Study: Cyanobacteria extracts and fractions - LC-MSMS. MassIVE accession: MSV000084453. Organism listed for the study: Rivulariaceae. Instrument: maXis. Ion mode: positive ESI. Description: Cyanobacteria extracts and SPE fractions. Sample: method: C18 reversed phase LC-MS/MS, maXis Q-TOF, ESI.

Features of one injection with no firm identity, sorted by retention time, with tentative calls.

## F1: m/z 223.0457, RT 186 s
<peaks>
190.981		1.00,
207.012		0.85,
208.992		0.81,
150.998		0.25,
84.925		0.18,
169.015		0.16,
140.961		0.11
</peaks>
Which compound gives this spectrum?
Likely inorganic or metal-containing ion. This scan alone may not settle the call.

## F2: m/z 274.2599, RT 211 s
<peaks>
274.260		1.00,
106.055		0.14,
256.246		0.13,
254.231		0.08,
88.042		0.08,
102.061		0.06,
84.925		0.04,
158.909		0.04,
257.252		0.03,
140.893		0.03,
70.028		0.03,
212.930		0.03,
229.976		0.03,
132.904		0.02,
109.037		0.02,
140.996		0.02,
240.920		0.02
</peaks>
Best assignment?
Losses from the precursor: H2O to 256.246. No confident formula. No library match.

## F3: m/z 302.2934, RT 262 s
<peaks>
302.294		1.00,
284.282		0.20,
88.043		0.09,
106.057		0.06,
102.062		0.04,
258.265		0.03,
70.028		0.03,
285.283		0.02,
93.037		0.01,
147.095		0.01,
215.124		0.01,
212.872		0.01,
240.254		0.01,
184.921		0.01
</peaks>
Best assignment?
Losses from the precursor: H2O to 284.282. No confident formula. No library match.
